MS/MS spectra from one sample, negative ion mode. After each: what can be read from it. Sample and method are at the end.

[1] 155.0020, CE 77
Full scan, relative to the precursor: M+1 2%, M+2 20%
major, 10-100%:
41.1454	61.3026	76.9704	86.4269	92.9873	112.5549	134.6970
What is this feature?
Best ion formula, uncertain: C3H7O5S-. This scan alone may not settle the call. Retention time: 0.5 min.

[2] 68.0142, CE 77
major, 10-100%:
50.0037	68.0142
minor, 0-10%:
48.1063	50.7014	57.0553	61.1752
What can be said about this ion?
Ion C3H2NO-, likely [M-H]- of C3H3NO; structure open. (p = 0.90). Retention time: 0.4 min.
Fragment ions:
  68.0142 = C3H2NO- (precursor)
  50.0037 = C3N- loss of H2O

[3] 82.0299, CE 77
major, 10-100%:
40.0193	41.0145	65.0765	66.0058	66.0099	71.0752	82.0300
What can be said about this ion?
Best ion formula, uncertain: C4H4NO-. This scan alone may not settle the call. The spectrum may be mixed. Retention time: 0.4 min.

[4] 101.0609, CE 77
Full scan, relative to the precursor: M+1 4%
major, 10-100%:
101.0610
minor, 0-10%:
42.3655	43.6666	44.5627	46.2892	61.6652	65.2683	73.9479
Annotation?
Composition C5H9O2-; not identified further. This scan alone may not settle the call. Retention time: 0.4 min.

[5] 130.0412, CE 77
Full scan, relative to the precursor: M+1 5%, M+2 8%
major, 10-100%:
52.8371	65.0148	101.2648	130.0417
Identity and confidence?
Composition C7H4N3-; not identified further. This scan alone may not settle the call. Retention time: 0.4 min.

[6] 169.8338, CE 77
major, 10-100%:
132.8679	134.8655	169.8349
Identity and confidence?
Likely inorganic or metal-containing ion. This scan alone may not settle the call. (p = 0.78). Retention time: 0.4 min.

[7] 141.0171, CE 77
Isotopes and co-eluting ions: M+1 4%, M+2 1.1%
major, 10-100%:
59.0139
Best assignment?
Probably not a sample metabolite as such: salt cluster ion, C4H6O4Na-. This scan alone may not settle the call. (p = 0.95). Retention time: 0.4 min.

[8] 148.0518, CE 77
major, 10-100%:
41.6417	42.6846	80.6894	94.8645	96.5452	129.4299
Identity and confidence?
Composition C7H6N3O-; not identified further. This scan alone may not settle the call. Much of the strong signal is not assigned to this ion. The spectrum may be mixed. Retention time: 0.4 min.

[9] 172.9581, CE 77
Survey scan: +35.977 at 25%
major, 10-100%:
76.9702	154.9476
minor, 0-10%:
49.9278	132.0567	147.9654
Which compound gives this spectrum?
Best ion formula, uncertain: C2H5O5S2-. This scan alone may not settle the call. (p = 0.70). Retention time: 0.4 min.
Fragment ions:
  154.9476 = C2H3O4S2- loss of H2O
  76.9702 = CHO2S- loss of CH4O3S

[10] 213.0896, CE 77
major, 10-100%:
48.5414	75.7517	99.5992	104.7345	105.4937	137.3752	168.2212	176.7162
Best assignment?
Composition C10H9N6-; not identified further. This scan alone may not settle the call. Much of the strong signal is not assigned to this ion. The spectrum may be mixed. Retention time: 0.4 min.

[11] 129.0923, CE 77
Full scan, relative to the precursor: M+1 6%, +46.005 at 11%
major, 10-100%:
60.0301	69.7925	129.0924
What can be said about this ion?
Composition C7H13O2-; not identified further. This scan alone may not settle the call. Retention time: 0.4 min.

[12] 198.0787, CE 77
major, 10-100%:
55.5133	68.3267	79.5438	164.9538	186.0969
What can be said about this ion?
Composition C10H8N5-; not identified further. This scan alone may not settle the call. Much of the strong signal is not assigned to this ion. Retention time: 0.4 min.

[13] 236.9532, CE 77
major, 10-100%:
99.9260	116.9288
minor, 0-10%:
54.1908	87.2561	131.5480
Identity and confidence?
Likely inorganic or metal-containing ion. This scan alone may not settle the call. (p = 0.78). Retention time: 0.5 min.

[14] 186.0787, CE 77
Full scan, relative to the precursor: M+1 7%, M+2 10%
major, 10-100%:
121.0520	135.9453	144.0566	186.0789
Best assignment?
Ion C9H8N5-, likely [M-H]- of C9H9N5; structure open. (p = 0.87). Retention time: 0.4 min.
Fragment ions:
  186.0789 = C9H8N5- (precursor)
  144.0566 = C8H6N3- loss of CH2N2
  121.0520 = C5H5N4- loss of C4H3N

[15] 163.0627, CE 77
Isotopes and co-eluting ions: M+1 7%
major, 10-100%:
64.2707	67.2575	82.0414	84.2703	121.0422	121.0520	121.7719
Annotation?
Ion C7H7N4O-, likely [M-H]- of C7H8N4O; structure open. (p = 0.93). Retention time: 0.4 min.
Fragment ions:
  121.0520 = C5H5N4- loss of C2H2O
  82.0414 = C3H4N3- loss of C4H3NO
Possible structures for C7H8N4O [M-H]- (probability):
  5% 2,5-dimethyl-1H-[1,2,4]triazolo[1,5-a]pyrimidin-7-one, Cc1cc(=O)n2[nH]c(C)nc2n1
  4% N-(4-cyano-1-methylpyrazol-5-yl)acetamide, CC(=O)Nc1c(C#N)cnn1C
  3% CC(=O)Nc1cc(C)nn1C#N (in silico)
  88% other

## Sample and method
Instrument: Thermo Orbitrap Exploris 240
Run type: pooled QC
This injection: material: Bacterial cells
Data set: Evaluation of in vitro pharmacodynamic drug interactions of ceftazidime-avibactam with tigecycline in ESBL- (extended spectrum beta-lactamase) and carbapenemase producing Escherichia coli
